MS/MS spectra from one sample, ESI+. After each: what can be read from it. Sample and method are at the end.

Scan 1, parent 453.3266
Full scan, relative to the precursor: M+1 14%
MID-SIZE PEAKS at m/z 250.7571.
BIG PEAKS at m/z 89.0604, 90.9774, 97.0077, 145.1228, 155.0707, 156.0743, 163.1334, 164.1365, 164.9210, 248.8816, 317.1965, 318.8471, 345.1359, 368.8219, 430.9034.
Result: Tentative composition C22H46NO8+. What was isolated is the M+1 isotope of that ion. Observed at 33.8 min. Energy setting: 27.5.

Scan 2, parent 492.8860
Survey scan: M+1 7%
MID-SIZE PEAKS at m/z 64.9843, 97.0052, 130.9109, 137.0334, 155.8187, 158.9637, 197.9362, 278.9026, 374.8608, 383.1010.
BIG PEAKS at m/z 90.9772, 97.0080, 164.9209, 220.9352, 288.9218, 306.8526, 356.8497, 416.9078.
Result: Likely inorganic or metal-containing ion. Estimated probability 0.80. Observed at 33.8 min. Energy setting: 27.5.

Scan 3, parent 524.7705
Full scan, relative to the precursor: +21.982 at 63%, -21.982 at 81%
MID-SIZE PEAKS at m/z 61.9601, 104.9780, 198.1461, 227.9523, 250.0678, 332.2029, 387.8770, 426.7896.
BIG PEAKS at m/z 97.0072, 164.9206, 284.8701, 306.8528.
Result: Likely inorganic or metal-containing ion. Estimated probability 0.80. Observed at 33.8 min. Energy setting: 27.5.

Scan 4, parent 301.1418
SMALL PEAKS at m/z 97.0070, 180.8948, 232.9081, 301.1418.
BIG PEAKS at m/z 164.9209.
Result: The ion is C16H22NaO4+. Another ion of the same compound would help confirm this. Much of the strong signal is not assigned to this ion. The spectrum may be mixed. Observed at 33.8 min. Energy setting: 27.5.

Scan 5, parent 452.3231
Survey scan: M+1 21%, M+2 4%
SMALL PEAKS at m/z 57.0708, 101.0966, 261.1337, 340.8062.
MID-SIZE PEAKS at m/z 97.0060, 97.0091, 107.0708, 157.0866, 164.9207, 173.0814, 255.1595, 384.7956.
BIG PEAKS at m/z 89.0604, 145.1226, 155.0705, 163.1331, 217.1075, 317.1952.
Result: [M+NH4]+ of C22H42O8; best candidate, uncertain: Bis[2-(2-butoxyethoxy)ethyl] hexandioate, CCCCOCCOCCOC(=O)CCCCC(=O)OCCOCCOCCCC. Estimated probability 0.69. Observed at 33.8 min. Energy setting: 27.5.
Peak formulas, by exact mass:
- 57.0708 = C4H9+
- 89.0604 = C4H9O2+
- 101.0966 = C6H13O+
- 107.0708 = C4H11O3+
- 145.1226 = C8H17O2+
- 155.0705 = C8H11O3+
- 157.0866 = C8H13O3+
- 163.1331 = C8H19O3+
- 173.0814 = C8H13O4+
- 217.1075 = C10H17O5+
Ranked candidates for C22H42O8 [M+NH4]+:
- Bis[2-(2-butoxyethoxy)ethyl] hexandioate, CCCCOCCOCCOC(=O)CCCCC(=O)OCCOCCOCCCC 69%
- something else 31%

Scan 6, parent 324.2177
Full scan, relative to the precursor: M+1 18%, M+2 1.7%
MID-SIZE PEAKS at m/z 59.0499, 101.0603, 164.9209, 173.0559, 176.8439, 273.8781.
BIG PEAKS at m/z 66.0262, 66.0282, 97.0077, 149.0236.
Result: The ion is C18H30NO4+. A better scan would help confirm this. Much of the strong signal is not assigned to this ion. Observed at 33.8 min. Energy setting: 27.5.

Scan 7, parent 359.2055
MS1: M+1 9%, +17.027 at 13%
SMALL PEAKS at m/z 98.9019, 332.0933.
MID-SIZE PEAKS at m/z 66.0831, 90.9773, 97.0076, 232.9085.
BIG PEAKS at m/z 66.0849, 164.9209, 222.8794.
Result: Tentative composition C21H28NO4+. What was isolated is the M+1 isotope of that ion. Observed at 33.8 min. Energy setting: 27.5.

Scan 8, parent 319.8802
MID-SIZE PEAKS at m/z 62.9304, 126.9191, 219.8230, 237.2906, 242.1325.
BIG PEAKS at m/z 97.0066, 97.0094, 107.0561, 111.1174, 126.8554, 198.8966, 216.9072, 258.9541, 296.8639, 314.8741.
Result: Likely inorganic or metal-containing ion. Estimated probability 0.80. The spectrum may be mixed. Observed at 33.8 min. Energy setting: 27.5.

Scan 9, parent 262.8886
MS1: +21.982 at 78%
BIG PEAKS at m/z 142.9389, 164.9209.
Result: Likely inorganic or metal-containing ion. Estimated probability 0.80. Observed at 33.8 min. Energy setting: 27.5.

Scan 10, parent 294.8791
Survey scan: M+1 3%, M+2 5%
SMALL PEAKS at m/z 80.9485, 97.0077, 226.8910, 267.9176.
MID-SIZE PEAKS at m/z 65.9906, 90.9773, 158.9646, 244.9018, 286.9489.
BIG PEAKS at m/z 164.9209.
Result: Likely inorganic or metal-containing ion. Estimated probability 0.80. Observed at 33.8 min. Energy setting: 27.5.

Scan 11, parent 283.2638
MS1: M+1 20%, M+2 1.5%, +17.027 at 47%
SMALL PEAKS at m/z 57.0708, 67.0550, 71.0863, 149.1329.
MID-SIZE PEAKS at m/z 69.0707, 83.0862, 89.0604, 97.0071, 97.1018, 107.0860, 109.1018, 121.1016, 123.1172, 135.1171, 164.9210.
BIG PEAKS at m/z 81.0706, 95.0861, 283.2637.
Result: C18H35O2+; most likely C18H34O2 as [M+H]+. No structure assigned. Estimated probability 0.78. Observed at 33.9 min. Energy setting: 27.5.
Peak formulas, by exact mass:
- 57.0708 = C4H9+
- 67.0550 = C5H7+
- 69.0707 = C5H9+
- 71.0863 = C5H11+
- 81.0706 = C6H9+
- 83.0862 = C6H11+
- 95.0861 = C7H11+
- 97.1018 = C7H13+
- 107.0860 = C8H11+
- 109.1018 = C8H13+
- 121.1016 = C9H13+
- 123.1172 = C9H15+
- 135.1171 = C10H15+
- 149.1329 = C11H17+
- 283.2637 = C18H35O2+ precursor

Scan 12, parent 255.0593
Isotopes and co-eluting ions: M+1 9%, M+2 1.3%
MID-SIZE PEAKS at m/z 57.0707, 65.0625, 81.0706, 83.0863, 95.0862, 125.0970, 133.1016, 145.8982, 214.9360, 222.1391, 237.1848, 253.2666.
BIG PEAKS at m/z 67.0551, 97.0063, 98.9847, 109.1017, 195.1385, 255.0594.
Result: Formula: undetermined. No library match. Observed at 33.9 min. Energy setting: 27.5.

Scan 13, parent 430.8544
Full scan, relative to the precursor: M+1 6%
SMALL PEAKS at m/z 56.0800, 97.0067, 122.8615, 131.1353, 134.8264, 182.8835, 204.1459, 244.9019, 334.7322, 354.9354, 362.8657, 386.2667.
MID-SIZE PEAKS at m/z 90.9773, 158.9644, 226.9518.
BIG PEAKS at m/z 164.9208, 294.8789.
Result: Likely inorganic or metal-containing ion. Estimated probability 0.80. Observed at 33.9 min. Energy setting: 27.5.

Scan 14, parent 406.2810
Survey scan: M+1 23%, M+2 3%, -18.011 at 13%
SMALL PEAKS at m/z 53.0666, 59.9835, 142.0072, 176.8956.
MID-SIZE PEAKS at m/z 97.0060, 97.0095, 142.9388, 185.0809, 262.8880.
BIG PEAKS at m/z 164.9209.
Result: Tentative composition C20H40NO7+. This spectrum alone may not be enough to confirm it. Much of the strong signal is not assigned to this ion. Observed at 33.9 min. Energy setting: 27.5.

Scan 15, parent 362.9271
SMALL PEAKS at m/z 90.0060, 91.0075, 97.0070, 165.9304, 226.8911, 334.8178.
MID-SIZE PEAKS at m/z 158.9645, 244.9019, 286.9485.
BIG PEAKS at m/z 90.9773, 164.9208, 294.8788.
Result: Likely inorganic or metal-containing ion. Estimated probability 0.80. The spectrum may be mixed. Observed at 33.9 min. Energy setting: 27.5.

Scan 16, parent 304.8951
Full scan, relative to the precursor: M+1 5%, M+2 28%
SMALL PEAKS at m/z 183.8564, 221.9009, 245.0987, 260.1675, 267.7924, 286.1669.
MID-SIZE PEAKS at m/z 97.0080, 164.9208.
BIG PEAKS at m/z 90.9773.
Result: Likely inorganic or metal-containing ion. A better scan would help confirm this. Estimated probability 0.78. Observed at 33.9 min. Energy setting: 27.5.

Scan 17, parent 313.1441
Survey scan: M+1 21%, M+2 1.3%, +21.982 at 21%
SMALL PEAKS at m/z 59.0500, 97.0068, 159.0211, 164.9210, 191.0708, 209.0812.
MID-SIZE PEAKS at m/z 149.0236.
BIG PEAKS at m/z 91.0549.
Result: Likely Benzyl butyl phthalate, CCCCOC(=O)c1ccccc1C(=O)OCc1ccccc1 or a close isomer (C19H20O4, [M+H]+). Estimated probability 0.82. Observed at 33.9 min. Energy setting: 27.5.
Peak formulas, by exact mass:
- 91.0549 = C7H7+
- 149.0236 = C8H5O3+
- 191.0708 = C11H11O3+
- 209.0812 = C11H13O4+
Ranked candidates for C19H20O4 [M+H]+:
- Benzyl butyl phthalate, CCCCOC(=O)c1ccccc1C(=O)OCc1ccccc1 82%
- something else 18%

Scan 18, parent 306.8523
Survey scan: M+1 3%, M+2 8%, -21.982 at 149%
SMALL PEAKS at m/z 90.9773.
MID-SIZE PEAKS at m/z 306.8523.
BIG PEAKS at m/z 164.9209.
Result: Likely inorganic or metal-containing ion. Estimated probability 0.80. Observed at 33.9 min. Energy setting: 27.5.

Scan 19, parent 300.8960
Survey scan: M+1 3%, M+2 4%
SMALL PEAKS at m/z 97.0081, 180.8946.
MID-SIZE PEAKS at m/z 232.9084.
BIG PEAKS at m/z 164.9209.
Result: Likely inorganic or metal-containing ion. Estimated probability 0.80. Observed at 33.9 min. Energy setting: 27.5.

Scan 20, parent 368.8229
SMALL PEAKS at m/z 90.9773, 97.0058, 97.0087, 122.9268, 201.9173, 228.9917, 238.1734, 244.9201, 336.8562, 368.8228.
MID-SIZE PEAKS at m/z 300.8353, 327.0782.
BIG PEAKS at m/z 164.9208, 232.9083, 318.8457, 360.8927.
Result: Likely inorganic or metal-containing ion. Estimated probability 0.80. The spectrum may be mixed. Observed at 33.9 min. Energy setting: 27.5.

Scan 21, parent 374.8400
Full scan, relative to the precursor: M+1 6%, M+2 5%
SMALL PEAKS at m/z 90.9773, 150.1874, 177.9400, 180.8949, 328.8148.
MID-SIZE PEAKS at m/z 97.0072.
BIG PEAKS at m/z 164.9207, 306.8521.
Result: Likely inorganic or metal-containing ion. Estimated probability 0.80. Observed at 33.9 min. Energy setting: 27.5.

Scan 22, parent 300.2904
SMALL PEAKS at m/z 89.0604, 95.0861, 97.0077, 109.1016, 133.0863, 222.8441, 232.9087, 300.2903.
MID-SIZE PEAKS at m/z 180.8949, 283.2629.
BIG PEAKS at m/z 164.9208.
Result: Tentative composition C18H38NO2+. Much of the strong signal is not assigned to this ion. The spectrum may be mixed. Observed at 33.9 min. Energy setting: 27.5.

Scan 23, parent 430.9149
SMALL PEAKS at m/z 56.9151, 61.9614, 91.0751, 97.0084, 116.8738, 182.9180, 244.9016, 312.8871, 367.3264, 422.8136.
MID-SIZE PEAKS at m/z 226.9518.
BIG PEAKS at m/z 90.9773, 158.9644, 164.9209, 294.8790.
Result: Likely inorganic or metal-containing ion. Estimated probability 0.80. The spectrum may be mixed. Observed at 33.9 min. Energy setting: 27.5.

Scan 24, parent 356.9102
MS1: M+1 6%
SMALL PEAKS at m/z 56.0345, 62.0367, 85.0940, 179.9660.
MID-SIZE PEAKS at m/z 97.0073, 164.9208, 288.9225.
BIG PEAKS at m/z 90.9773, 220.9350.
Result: Likely inorganic or metal-containing ion. A better scan would help confirm this. Estimated probability 0.78. Observed at 33.9 min. Energy setting: 27.5.

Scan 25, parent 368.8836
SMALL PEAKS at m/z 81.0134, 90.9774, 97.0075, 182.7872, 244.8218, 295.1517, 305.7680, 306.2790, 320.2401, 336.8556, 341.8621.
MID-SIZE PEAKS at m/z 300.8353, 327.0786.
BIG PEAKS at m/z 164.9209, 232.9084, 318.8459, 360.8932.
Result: Likely inorganic or metal-containing ion. Estimated probability 0.80. The spectrum may be mixed. Observed at 33.9 min. Energy setting: 27.5.

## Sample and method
Species: Homo sapiens
Mass spectrometer: Thermo Q Exactive Orbitrap
Method: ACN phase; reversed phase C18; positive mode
Extract: ACN phase
Strain: TERT-hWA
Time: day 12
Treatment: adipogenic differentiation cocktail
Material: Adipocyte spheroids
Data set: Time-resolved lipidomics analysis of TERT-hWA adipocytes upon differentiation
